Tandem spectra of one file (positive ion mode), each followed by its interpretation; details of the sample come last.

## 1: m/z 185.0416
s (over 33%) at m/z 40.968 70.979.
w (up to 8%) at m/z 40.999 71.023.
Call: Best ion formula, uncertain: C12H9S+. Much of the strong signal is not assigned to this ion. Elutes at 0.5 min.

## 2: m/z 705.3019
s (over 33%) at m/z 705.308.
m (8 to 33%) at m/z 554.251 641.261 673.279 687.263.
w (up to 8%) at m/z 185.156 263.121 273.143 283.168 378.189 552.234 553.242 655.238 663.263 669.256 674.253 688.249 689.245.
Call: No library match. Tentative formulas, best first: C39H49N2O6S2+ 0.26. Elutes at 2.2 min.

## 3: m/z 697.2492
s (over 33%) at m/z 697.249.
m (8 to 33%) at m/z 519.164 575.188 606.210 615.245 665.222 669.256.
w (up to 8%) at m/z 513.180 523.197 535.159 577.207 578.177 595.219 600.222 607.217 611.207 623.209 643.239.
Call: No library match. No confident formula. Losses from the precursor: CO to 669.256, CH4O to 665.222. Elutes at 4.4 min.

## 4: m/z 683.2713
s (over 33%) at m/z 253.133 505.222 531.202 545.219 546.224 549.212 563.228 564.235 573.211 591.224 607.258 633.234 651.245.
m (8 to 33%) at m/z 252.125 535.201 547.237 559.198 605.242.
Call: Best ion formula, uncertain: C37H39N4O9+. Class: Tetrapyrroles and derivatives. Elutes at 4.6 min.
Assigned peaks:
m/z 651.245 C36H35N4O8+
m/z 633.234 C36H33N4O7+
m/z 605.242 C35H33N4O6+
m/z 591.224 C34H31N4O6+
m/z 535.201 C36H27N2O3+
m/z 253.133 C16H17N2O+
m/z 252.125 C16H16N2O+•

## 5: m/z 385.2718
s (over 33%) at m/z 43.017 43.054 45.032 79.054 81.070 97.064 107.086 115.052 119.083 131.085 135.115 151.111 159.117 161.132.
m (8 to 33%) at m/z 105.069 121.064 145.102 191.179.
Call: Best ion formula, uncertain: C25H37O3+. A better scan would help confirm this. Elutes at 5.2 min.
Assigned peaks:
m/z 191.179 C14H23+
m/z 161.132 C12H17+
m/z 159.117 C12H15+
m/z 151.111 C10H15O+
m/z 131.085 C10H11+
m/z 121.064 C8H9O+
m/z 107.086 C8H11+
m/z 105.069 C8H9+
m/z 97.064 C6H9O+
m/z 81.070 C6H9+
m/z 79.054 C6H7+
m/z 43.054 C3H7+
m/z 43.017 C2H3O+
Candidates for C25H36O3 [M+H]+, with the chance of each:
CC(=O)C1CCC2C3CCC4C(=CC=CC(=O)O)CCCC4(C)C3CCC12C (0.10)
CC(=O)C#CC1(O)CCC2(C)C(CCC3C2CCC2(C)C(C(C)=O)CCC32)C1 (0.07)
CC(=O)C1CCC2C3CCC4CC(=CC=CC(=O)O)CCC4(C)C3CCC12C (0.07)
something else (0.76)

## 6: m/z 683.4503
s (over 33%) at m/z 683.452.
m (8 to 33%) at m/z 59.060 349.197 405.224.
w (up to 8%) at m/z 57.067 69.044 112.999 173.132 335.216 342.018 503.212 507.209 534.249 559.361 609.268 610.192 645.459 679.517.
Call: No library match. No confident formula. Fragments with one fitting formula: 173.132 C13H17+, 69.044 C3H5N2+, 59.060 C2H7N2+. Elutes at 6.1 min.

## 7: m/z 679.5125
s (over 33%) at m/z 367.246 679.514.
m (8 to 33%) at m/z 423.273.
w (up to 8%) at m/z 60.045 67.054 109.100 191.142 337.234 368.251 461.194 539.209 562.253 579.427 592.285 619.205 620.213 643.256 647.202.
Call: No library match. No confident formula. Fragments with one fitting formula: 109.100 C8H13+, 67.054 C5H7+. Elutes at 6.3 min.

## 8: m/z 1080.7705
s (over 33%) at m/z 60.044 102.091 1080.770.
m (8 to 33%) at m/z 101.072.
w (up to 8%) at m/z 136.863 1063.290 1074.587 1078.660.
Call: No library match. No confident formula. Fragments with one fitting formula: 101.072 C4H9N2O+, 60.044 C2H6NO+. Elutes at 8.3 min.

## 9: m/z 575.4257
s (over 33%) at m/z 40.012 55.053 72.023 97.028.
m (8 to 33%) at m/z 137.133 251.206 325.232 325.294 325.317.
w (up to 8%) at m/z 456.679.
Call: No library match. No confident formula. Fragments with one fitting formula: 137.133 C10H17+, 55.053 C4H7+. Elutes at 8.4 min.

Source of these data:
Sample origin: Thapsia garganica
Preparation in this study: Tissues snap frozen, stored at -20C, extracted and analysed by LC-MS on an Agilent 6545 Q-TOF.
Data set: Thapsia Chemical Defense
Tags: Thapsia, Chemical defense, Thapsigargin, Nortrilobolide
